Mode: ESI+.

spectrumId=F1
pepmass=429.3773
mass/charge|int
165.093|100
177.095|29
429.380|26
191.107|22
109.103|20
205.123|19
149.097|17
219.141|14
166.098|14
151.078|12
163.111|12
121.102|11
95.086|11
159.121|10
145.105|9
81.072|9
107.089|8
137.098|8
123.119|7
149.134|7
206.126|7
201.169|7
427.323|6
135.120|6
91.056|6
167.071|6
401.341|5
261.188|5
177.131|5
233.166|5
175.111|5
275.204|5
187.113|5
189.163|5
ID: Composition C29H49O2+; not identified further. Class: Prenol lipids. A better scan would help confirm this. Elutes at 605 s.
Fragment ions: 401.341 C27H45O2+ (loss of C2H4); 275.204 C18H27O2+; 261.188 C17H25O2+; 205.123 C13H17O2+; 191.107 C12H15O2+; 189.163 C14H21+; 187.113 C13H15O+; 175.111 C12H15O+; 165.093 C10H13O2+; 163.111 C11H15O+; 149.134 C11H17+; 149.097 C10H13O+; 137.098 C9H13O+; 123.119 C9H15+; 121.102 C9H13+; 109.103 C8H13+; 95.086 C7H11+; 91.056 C7H7+; 81.072 C6H9+
Chance of each structure for C29H48O2 [M+H]+: C=C(C)CCCC(C)CCCC(C)CCCC1(C)CCc2c(C)c(O)c(C)c(C)c2O1 (30%); C=C(C)C(CCC(C)CCCC(C)C)CCC1(C)CCc2c(C)c(O)c(C)c(C)c2O1 (3%); not listed (67%)

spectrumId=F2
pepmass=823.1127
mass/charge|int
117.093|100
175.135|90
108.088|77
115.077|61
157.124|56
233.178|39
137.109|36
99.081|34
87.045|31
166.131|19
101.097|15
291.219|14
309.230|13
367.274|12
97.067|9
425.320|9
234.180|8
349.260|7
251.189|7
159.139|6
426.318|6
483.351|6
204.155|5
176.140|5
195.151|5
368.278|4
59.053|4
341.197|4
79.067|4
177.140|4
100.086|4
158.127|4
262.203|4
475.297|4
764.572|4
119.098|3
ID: Low-mass fragments fit 137.109 C8H13N2+, 115.077 C6H11O2+, 87.045 C4H7O2+. No formula scored well. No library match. Elutes at 606 s.

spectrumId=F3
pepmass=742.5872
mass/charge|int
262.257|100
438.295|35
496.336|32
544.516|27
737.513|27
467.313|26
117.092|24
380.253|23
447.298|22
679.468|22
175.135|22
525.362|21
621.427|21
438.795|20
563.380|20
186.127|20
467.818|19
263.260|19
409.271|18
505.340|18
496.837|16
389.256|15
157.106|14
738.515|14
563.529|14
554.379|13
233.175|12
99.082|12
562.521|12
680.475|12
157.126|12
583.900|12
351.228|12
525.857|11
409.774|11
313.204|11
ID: A weak lead: HexCer 36:2;O3, C42H79NO9, [M+H]+. Elutes at 607 s.
Fragment ions: 562.521 C36H68NO3+; 544.516 C36H66NO2+; 505.340 C26H49O9+; 447.298 C23H43O8+; 389.256 C20H37O7+; 313.204 C17H29O5+; 262.257 C18H32N+; 233.175 C12H25O4+; 186.127 C13H16N+; 175.135 C9H19O3+; 117.092 C6H13O2+; 99.082 C6H11O+

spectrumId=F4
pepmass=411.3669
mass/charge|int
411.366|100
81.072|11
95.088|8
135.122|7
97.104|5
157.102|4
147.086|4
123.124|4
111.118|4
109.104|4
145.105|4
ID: Composition C29H47O+; not identified further. A better scan would help confirm this. Elutes at 610 s.

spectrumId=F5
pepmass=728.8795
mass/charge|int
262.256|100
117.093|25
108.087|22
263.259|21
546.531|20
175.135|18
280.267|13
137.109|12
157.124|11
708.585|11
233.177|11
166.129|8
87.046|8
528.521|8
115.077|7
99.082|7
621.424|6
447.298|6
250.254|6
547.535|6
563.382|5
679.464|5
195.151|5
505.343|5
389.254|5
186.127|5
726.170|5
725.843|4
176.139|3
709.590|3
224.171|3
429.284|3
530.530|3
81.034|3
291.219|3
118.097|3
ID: Low-mass fragments fit 157.124 C9H17O2+, 137.109 C8H13N2+, 87.046 C4H7O2+. No formula scored well. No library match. Elutes at 613 s.

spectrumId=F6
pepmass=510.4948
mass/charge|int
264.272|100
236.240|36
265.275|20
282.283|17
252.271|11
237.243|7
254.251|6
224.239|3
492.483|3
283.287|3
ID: A weak lead: Cer 32:1;O2, C32H63NO3, [M+H]+. Elutes at 617 s.
Fragment ions: 282.283 C18H36NO+; 264.272 C18H34N+; 254.251 C16H32NO+; 252.271 C17H34N+; 236.240 C16H30N+

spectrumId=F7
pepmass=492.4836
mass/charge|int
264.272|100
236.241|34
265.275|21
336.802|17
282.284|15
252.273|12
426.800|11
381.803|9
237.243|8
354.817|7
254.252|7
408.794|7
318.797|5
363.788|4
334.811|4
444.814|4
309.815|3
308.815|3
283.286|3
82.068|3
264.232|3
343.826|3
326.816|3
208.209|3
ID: A weak lead: Cer 32:1;O2, C32H63NO3, [M+H-H2O]+. Elutes at 618 s.

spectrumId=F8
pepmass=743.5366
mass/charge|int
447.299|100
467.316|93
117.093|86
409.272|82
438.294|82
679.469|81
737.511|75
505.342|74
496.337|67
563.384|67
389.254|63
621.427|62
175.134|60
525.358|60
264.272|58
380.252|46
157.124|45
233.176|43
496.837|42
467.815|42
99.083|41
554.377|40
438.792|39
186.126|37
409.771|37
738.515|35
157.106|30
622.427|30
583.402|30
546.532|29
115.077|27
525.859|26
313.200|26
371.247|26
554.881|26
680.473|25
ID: Low-mass fragments fit 99.083 C6H11O+. No formula scored well. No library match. Elutes at 621 s.

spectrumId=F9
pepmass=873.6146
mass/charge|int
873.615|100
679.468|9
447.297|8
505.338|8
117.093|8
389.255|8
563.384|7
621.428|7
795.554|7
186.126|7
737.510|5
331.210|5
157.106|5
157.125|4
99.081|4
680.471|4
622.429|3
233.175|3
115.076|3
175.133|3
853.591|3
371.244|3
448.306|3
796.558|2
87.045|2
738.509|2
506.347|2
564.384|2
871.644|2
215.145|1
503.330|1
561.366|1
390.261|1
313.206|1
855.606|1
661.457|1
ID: Neutral losses: H2O to 855.606. Low-mass fragments fit 87.045 C4H7O2+. No formula scored well. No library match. Elutes at 622 s.

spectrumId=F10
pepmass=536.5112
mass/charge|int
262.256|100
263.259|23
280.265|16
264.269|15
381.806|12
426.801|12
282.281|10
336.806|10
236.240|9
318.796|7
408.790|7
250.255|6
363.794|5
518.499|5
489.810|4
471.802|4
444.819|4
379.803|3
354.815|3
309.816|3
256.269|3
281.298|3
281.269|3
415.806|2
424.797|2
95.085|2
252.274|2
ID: Likely formula C34H65NO3 ([M+H]+, ion C34H66NO3+). Elutes at 623 s.
Fragment ions: 518.499 C34H64NO2+ (loss of H2O); 282.281 C18H36NO+; 280.265 C18H34NO+; 264.269 C18H34N+; 262.256 C18H32N+; 250.255 C17H32N+; 236.240 C16H30N+

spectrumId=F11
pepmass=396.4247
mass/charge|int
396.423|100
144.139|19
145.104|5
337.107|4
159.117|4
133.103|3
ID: Likely formula C26H53NO ([M+H]+, ion C26H54NO+). A better scan would help confirm this. Elutes at 623 s.
Fragment ions: 396.423 C26H54NO+ (precursor); 144.139 C8H18NO+
Chance of each structure for C26H53NO [M+H]+: N-octyloctadecanamide, CCCCCCCCCCCCCCCCCC(=O)NCCCCCCCC (23%); N-hexadecyldecanamide, CCCCCCCCCCCCCCCCNC(=O)CCCCCCCCC (12%); 16-methyl-N-octylheptadecanamide, CCCCCCCCNC(=O)CCCCCCCCCCCCCCC(C)C (8%); N,N-dimethyltetracosanamide, CCCCCCCCCCCCCCCCCCCCCCCC(=O)N(C)C (4%); not listed (53%)

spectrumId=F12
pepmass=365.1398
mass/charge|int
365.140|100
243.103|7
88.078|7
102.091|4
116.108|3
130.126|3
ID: Best ion formula, uncertain: C20H22NaO5+. A better scan would help confirm this. Elutes at 624 s.

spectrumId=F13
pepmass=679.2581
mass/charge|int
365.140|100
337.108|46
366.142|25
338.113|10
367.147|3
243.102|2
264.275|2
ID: Candidate ion formulas, none certain: C33H43O15+ (89% of fragment height). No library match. Elutes at 627 s.

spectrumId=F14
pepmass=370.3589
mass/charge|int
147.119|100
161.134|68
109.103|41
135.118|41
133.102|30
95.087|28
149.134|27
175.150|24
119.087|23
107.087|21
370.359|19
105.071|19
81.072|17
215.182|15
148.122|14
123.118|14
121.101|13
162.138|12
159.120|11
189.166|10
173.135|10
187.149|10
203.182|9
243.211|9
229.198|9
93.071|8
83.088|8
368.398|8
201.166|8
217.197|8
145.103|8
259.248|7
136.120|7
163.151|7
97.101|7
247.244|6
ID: Best ion formula, uncertain: C27H45+. The selected precursor is its M+1 isotope peak. Elutes at 627 s.

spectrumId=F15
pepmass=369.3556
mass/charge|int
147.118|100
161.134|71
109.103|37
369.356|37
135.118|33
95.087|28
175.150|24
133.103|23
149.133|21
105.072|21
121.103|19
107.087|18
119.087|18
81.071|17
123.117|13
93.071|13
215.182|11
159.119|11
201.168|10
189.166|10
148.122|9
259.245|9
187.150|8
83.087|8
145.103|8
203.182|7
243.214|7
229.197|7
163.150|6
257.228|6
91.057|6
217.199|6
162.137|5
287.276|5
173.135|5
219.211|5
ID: Likely formula C27H48O2 ([M+H-2H2O]+, ion C27H45+). A better scan would help confirm this. Elutes at 629 s.
Fragment ions: 369.356 C27H45+ (precursor); 287.276 C21H35+ (loss of C6H10); 259.245 C19H31+; 257.228 C19H29+; 243.214 C18H27+; 229.197 C17H25+; 219.211 C16H27+; 215.182 C16H23+; 203.182 C15H23+; 189.166 C14H21+; 187.150 C14H19+; 175.150 C13H19+; 173.135 C13H17+; 163.150 C12H19+; 161.134 C12H17+; 159.119 C12H15+; 149.133 C11H17+; 147.118 C11H15+; 145.103 C11H13+; 135.118 C10H15+; 133.103 C10H13+; 123.117 C9H15+; 121.103 C9H13+; 119.087 C9H11+; 109.103 C8H13+; 107.087 C8H11+; 105.072 C8H9+; 95.087 C7H11+; 93.071 C7H9+; 83.087 C6H11+; 81.071 C6H9+
Chance of each structure for C27H48O2 [M+H-2H2O]+: 5-beta-cholestan-3-beta,6-beta-diol, CC(C)CCCC(C)C1CCC2C3CC(O)C4CC(O)CCC4(C)C3CCC12C (10%); CC(C)CCCC(C)C1CCC2C3CCC4CC(O)CC(O)C4(C)C3CCC12C (5%); 5beta-cholestane-3alpha,7alpha-diol, CC(C)CCCC(C)C1CCC2C3C(O)CC4CC(O)CCC4(C)C3CCC12C (4%); 5alpha-Hydroxycholesterol, CC(C)CCCC(C)C1CCC2C3CCC4(O)CC(O)CCC4(C)C3CCC12C (4%); not listed (77%)

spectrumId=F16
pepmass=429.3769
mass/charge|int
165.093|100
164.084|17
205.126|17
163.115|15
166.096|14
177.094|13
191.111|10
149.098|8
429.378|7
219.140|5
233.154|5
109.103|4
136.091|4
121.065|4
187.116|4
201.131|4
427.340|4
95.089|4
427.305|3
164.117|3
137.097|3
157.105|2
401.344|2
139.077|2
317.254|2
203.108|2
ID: Composition C29H49O2+; not identified further. A better scan would help confirm this. Elutes at 639 s.
Fragment ions: 429.378 C29H49O2+ (precursor); 233.154 C15H21O2+; 219.140 C14H19O2+; 165.093 C10H13O2+; 149.098 C10H13O+; 121.065 C8H9O+; 109.103 C8H13+
Chance of each structure for C29H48O2 [M+H]+: C=C(C)CCCC(C)CCCC(C)CCCC1(C)CCc2c(C)c(O)c(C)c(C)c2O1 (30%); C=C(C)C(CCC(C)CCCC(C)C)CCC1(C)CCc2c(C)c(O)c(C)c(C)c2O1 (3%); not listed (67%)

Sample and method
Sample origin: Homo sapiens
Instrument: maXis
Preparation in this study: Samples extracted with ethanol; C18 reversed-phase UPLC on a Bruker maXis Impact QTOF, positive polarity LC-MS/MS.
Material: feces
Clinical group: healthy late preterm infant
Method: C18 RP-UPLC maXis Impact positive mode
